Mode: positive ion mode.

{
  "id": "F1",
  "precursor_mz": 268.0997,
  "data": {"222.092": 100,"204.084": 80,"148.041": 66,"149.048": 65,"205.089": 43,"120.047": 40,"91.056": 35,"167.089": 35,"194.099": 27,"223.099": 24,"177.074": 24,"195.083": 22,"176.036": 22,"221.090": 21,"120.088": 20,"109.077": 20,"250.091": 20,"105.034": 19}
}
Ranked ion formulas (unconfirmed): C13H18NO3S+ (80% of fragment height). The first would be C13H17NO3S as [M+H]+. If C13H18NO3S+: fragment formulas: 250.091 C13H16NO2S+, 222.092 C12H16NOS+, 204.084 C12H14NS+, 195.083 C11H15OS+, 194.099 C11H16NS+, 177.074 C11H13S+, 167.089 C10H15S+, 120.047 C4H10NOS+, 105.034 C7H5O+, 91.056 C4H11S+. Precursor loses H2O to 250.091, CH2O2 to 222.092, CH2O2 + H2O to 204.084, C2H2O3 to 194.099. Observed at 4.4 min.

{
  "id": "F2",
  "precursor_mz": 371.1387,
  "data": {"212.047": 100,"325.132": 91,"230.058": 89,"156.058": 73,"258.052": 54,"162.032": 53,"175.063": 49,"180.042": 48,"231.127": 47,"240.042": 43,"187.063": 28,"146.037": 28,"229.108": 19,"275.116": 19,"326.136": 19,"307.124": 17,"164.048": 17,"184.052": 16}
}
Precursor loses CH2O2 to 325.132, CH2O2 + H2O to 307.124. Observed at 4.4 min.

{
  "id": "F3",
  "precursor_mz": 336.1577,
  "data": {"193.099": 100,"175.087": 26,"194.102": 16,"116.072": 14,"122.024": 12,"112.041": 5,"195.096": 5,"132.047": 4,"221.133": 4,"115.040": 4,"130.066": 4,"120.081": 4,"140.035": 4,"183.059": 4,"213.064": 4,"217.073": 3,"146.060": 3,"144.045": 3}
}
C16H22N3O5+; most likely C16H21N3O5 as [M+H]+. No structure assigned. A better scan would help confirm this. Observed at 4.5 min.
Peaks: 195.096 C6H15N2O5+ | 175.087 C10H11N2O+ | 122.024 C6H4NO2+ | 116.072 C5H10NO2+ | 112.041 C5H6NO2+

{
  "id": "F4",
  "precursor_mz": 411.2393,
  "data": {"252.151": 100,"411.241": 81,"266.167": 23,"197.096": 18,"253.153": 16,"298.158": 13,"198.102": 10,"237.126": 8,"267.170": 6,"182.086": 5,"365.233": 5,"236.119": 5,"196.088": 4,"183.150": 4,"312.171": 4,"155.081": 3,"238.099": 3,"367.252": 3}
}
Ranked ion formulas (unconfirmed): C23H31N4O3+ (94% of fragment height). Observed at 4.5 min.

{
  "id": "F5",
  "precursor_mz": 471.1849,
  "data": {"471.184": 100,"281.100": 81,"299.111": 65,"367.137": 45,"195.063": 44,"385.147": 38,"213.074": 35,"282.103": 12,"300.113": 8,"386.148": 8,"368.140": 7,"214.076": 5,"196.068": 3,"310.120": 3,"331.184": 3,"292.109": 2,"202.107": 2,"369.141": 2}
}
Likely CC(O)CC(=O)OC(C)CC(=O)OC(C)CC(=O)OC(C)CC(=O)OC(C)CC(=O)O (C20H32O11, [M+Na]+). Likely class: Carboxylic acids and derivatives. Observed at 4.6 min.
Structure candidates for C20H32O11 [M+Na]+, most likely first: CC(O)CC(=O)OC(C)CC(=O)OC(C)CC(=O)OC(C)CC(=O)OC(C)CC(=O)O, p=77% | not listed, p=23%

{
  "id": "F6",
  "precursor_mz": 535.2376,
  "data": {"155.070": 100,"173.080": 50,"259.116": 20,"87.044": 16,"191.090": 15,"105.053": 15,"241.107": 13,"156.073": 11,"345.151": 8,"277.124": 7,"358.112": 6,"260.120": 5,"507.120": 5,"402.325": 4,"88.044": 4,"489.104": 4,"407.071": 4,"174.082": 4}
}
Tentatively CC(O)CC(=O)OC(C)CC(=O)OC(C)CC(=O)OC(C)CC(=O)OC(C)CC(=O)OC(C)CC(=O)O (C24H38O13, [M+H]+). Likely class: Carboxylic acids and derivatives. Observed at 5.0 min.
Peaks: 345.151 C16H25O8+ | 277.124 C19H17O2+ | 259.116 C12H19O6+ | 241.107 C12H17O5+ | 191.090 C8H15O5+ | 173.080 C8H13O4+ | 155.070 C8H11O3+ | 105.053 C4H9O3+ | 87.044 C4H7O2+
Structure candidates for C24H38O13 [M+H]+, most likely first: CC(O)CC(=O)OC(C)CC(=O)OC(C)CC(=O)OC(C)CC(=O)OC(C)CC(=O)OC(C)CC(=O)O, p=68% | not listed, p=32%

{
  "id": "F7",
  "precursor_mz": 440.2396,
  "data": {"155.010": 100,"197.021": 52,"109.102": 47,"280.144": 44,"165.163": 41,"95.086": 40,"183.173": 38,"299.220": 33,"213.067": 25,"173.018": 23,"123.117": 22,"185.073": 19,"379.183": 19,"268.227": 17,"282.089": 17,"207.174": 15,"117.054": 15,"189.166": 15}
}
Tentatively the lipid PE 14:0 (C19H38NO8P, [M+H]+). Observed at 5.1 min.
Peaks: 299.220 C17H31O4+ | 268.227 C16H30NO2+ | 207.174 C14H23O+ | 197.021 C5H10O6P+ | 183.173 C12H23O+ | 165.163 C12H21+ | 155.010 C3H8O5P+ | 123.117 C9H15+ | 117.054 C5H9O3+ | 109.102 C8H13+ | 95.086 C7H11+

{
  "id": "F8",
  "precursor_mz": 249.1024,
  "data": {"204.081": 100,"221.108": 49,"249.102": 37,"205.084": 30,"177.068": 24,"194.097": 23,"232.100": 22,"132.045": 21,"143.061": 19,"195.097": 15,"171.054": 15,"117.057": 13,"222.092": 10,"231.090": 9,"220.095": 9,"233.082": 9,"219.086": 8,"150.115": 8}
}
C16H13N2O+; most likely C16H12N2O as [M+H]+. No structure assigned. Observed at 5.2 min.
Peaks: 249.102 C16H13N2O+ (precursor) | 231.090 C16H11N2+ loss of H2O | 222.092 C15H12NO+ loss of HCN | 221.108 C15H13N2+ loss of CO | 204.081 C15H10N+ loss of CH3NO | 194.097 C14H12N+ loss of C2HNO | 177.068 C14H9+ loss of C2H4N2O | 171.054 C10H7N2O+ loss of C6H6 | 143.061 C9H7N2+ | 132.045 C8H6NO+
Structure candidates for C16H12N2O [M+H]+, most likely first: 7,12-dihydro-5H-indolo[3,2-d][1]benzazepin-6-one, O=C1Cc2c([nH]c3ccccc23)-c2ccccc2N1, p=33% | O=C1NCc2ccccc2-c2c1[nH]c1ccccc21, p=6% | O=C1Cc2c(-c3ccccc3)[nH]c3cccc(c23)N1, p=5% | 7,12-dihydro-5H-quinolino[3,2-c]quinolin-6-one, O=c1[nH]c2ccccc2c2c1Cc1ccccc1N2, p=4% | not listed, p=52%

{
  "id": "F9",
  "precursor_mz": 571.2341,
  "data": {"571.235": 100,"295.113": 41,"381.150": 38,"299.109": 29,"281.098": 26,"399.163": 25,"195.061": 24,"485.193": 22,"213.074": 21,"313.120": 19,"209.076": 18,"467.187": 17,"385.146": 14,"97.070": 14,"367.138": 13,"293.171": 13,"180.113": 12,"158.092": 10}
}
Unknown. Observed at 5.2 min.

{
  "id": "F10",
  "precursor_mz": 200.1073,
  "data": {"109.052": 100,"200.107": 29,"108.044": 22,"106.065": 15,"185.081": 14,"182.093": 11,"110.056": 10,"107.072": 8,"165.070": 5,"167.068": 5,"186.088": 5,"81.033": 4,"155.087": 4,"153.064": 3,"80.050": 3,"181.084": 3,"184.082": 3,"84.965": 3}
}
[M+H]+ of C13H13NO; a weak lead is 3-(4-methylanilino)phenol, Cc1ccc(Nc2cccc(O)c2)cc1 or something close to it. Likely class: Benzene and substituted derivatives. Observed at 5.2 min.
Peaks: 200.107 C13H14NO+ (precursor) | 165.070 C13H9+ loss of H2O + NH3 | 108.044 C6H6NO+ loss of C7H8 | 106.065 C7H8N+ loss of C6H6O

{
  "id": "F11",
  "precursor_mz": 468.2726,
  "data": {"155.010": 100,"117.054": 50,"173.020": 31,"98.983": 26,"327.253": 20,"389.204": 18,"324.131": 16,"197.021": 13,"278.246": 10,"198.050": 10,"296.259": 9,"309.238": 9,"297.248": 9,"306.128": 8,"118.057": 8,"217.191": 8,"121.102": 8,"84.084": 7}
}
Precursor loses C2H8NO4P to 327.253. Low-mass fragments fit 121.102 C9H13+, 117.054 C5H9O3+. Observed at 5.5 min.

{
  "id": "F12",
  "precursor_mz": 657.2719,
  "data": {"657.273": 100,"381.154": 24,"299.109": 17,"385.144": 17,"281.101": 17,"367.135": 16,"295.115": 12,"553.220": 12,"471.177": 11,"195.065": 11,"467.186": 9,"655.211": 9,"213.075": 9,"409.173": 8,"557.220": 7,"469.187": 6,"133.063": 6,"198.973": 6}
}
C29H46NaO15+; most likely C29H46O15 as [M+Na]+. No structure assigned. A better scan would help confirm this. Observed at 5.6 min.
Peaks: 657.273 C29H46NaO15+ (precursor) | 553.220 C25H38NaO12+ | 409.173 C17H29O11+ | 385.144 C16H26NaO9+ | 198.973 C3H3O10+ | 195.065 C10H11O4+
Structure candidates for C29H46O15 [M+Na]+, most likely first: COC(=O)CC(C)OC(=O)CC(C)OC(=O)CC(C)OC(=O)CC(C)OC(=O)CC(C)OC(=O)CC(C)OC(=O)CC(C)O (in silico), p=11% | not listed, p=89%

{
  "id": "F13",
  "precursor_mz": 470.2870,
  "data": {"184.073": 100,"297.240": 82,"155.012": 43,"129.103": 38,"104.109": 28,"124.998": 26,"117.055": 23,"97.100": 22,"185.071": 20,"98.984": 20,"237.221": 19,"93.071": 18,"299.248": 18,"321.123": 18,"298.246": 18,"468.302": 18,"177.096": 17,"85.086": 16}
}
Low-mass fragments fit 104.109 C5H14NO+, 97.100 C7H13+, 93.071 C7H9+. Observed at 5.9 min.

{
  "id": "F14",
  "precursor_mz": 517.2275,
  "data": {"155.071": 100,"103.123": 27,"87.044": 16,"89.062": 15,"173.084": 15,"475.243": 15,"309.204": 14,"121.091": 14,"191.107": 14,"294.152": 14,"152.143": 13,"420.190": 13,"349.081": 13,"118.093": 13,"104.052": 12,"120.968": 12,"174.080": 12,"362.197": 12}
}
Best ion formula, uncertain: C24H37O12+. This ion alone may not settle the call. Much of the strong signal is not assigned to this ion. Observed at 6.1 min.

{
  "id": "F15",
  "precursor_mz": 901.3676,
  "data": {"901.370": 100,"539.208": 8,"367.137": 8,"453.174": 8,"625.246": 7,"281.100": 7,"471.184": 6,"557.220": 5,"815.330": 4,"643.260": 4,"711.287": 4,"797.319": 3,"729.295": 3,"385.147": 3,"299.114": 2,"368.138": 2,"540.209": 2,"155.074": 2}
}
Likely CC(O)CC(=O)OC(C)CC(=O)OC(C)CC(=O)OC(C)CC(=O)OC(C)CC(=O)OC(C)CC(=O)OC(C)CC(=O)OC(C)CC(=O)OC(C)CC(=O)OC(C)CC(=O)O (C40H62O21, [M+Na]+). Likely class: Carboxylic acids and derivatives. Observed at 6.2 min.
Structure candidates for C40H62O21 [M+Na]+, most likely first: CC(O)CC(=O)OC(C)CC(=O)OC(C)CC(=O)OC(C)CC(=O)OC(C)CC(=O)OC(C)CC(=O)OC(C)CC(=O)OC(C)CC(=O)OC(C)CC(=O)OC(C)CC(=O)O, p=74% | not listed, p=26%

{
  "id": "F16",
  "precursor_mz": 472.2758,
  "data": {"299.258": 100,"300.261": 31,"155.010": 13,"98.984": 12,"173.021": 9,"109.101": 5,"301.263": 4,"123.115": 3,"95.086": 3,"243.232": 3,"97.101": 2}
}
Best ion formula, uncertain: C21H44O9P+. The selected precursor is its M+1 isotope peak. Observed at 6.3 min.

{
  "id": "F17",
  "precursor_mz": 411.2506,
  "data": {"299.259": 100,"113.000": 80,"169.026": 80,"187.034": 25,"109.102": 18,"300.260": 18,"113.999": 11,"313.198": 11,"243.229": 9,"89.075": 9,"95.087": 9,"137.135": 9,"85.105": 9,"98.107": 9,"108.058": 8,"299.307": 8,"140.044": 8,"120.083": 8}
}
Tentatively the lipid LPA 16:0 (C19H39O7P, [M+H]+). Observed at 6.8 min.
Peaks: 299.259 C18H35O3+ | 169.026 C4H10O5P+ | 113.000 CH6O4P+ | 109.102 C8H13+ | 95.087 C7H11+

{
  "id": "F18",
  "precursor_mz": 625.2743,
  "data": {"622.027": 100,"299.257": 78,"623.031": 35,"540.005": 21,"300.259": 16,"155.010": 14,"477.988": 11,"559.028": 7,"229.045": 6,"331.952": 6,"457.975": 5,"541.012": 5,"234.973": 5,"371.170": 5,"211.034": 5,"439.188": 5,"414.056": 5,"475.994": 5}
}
C24H51O14P2+; most likely C24H50O14P2 as [M+H]+. No structure assigned. Much of the strong signal is not assigned to this ion. Observed at 6.8 min.

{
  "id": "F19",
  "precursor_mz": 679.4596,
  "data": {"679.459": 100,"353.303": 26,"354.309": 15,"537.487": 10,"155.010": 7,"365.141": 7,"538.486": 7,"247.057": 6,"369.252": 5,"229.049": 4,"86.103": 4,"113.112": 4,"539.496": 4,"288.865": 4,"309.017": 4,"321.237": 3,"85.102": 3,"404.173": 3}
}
Low-mass fragments fit 85.102 C6H13+. Observed at 6.9 min.

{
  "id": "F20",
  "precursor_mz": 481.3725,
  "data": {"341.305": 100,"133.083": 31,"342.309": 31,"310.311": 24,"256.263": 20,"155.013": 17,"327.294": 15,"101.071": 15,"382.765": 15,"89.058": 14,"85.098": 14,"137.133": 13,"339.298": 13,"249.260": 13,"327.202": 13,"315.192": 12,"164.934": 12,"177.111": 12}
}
Best ion formula, uncertain: C25H53O8+. This ion alone may not settle the call. Much of the strong signal is not assigned to this ion. Observed at 7.0 min.

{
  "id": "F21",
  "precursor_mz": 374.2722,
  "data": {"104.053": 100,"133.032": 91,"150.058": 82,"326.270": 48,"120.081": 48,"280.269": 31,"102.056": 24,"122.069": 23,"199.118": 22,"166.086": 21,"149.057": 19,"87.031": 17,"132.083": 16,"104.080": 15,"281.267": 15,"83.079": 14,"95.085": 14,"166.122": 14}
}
C20H40NO3S+; most likely C20H39NO3S as [M+H]+. No structure assigned. Likely class: Carboxylic acids and derivatives. Observed at 7.8 min.
Peaks: 326.270 C19H36NO3+ loss of CH4S | 166.122 C10H16NO+ | 166.086 C9H12NO2+ | 150.058 C5H12NO2S+ | 133.032 C5H9O2S+ | 132.083 C6H14NS+ | 120.081 C8H10N+ | 104.053 C4H10NS+ | 102.056 C4H8NO2+ | 95.085 C7H11+

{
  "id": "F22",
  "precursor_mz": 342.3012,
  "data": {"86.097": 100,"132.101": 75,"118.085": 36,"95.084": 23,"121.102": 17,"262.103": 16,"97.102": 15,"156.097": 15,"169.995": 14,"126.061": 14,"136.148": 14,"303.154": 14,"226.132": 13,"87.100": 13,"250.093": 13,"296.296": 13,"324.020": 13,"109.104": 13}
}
[M+H]+ of C20H39NO3; a weak lead is Leu-C14:0, CCCCCCCCCCCCCC(=O)NC(CC(C)C)C(=O)O or something close to it. Observed at 7.8 min.

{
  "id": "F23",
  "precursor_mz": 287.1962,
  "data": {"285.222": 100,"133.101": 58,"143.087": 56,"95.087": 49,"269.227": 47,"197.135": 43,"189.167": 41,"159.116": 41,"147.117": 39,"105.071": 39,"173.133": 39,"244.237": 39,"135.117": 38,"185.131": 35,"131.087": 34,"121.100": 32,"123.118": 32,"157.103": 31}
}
Low-mass fragments fit 123.118 C9H15+, 95.087 C7H11+. Observed at 8.2 min.

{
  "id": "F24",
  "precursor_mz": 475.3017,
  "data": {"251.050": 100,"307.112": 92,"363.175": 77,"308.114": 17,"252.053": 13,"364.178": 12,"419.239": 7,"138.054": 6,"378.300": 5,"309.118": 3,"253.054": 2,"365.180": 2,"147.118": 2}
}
C28H44O4P+; most likely C28H43O4P as [M+H]+. No structure assigned. Likely class: Organic phosphoric acids and derivatives. Observed at 8.2 min.
Peaks: 419.239 C24H36O4P+ loss of C4H8 | 363.175 C20H28O4P+ | 307.112 C16H20O4P+
Structure candidates for C28H43O4P [M+H]+, most likely first: bis(2,4-ditert-butylphenyl) hydrogen phosphate, CC(C)(C)c1ccc(OP(=O)(O)Oc2ccc(C(C)(C)C)cc2C(C)(C)C)c(C(C)(C)C)c1, p=30% | bis(2,6-ditert-butylphenyl) hydrogen phosphate, CC(C)(C)c1cccc(C(C)(C)C)c1OP(=O)(O)Oc1c(C(C)(C)C)cccc1C(C)(C)C, p=7% | CC(C)(C)CC(C)(C)c1ccc(OP(=O)(O)Oc2ccc(C(C)(C)CC(C)(C)C)cc2)cc1, p=4% | bis(3,5-ditert-butylphenyl) hydrogen phosphate, CC(C)(C)c1cc(OP(=O)(O)Oc2cc(C(C)(C)C)cc(C(C)(C)C)c2)cc(C(C)(C)C)c1, p=3% | not listed, p=56%

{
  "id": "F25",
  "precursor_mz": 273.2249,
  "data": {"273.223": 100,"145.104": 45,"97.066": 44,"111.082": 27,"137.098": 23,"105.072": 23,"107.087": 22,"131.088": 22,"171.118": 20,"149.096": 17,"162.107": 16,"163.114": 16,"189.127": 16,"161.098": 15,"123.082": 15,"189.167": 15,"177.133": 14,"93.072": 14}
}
Low-mass fragments fit 107.087 C8H11+. Observed at 8.3 min.

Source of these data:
Source given for the study: environmental samples
Mass spectrometer: maXis
Study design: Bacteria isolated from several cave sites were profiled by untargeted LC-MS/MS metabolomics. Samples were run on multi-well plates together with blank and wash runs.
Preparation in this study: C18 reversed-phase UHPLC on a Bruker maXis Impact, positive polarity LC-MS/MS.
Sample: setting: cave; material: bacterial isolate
Study: Cave Bacteria Metabolic Profiling
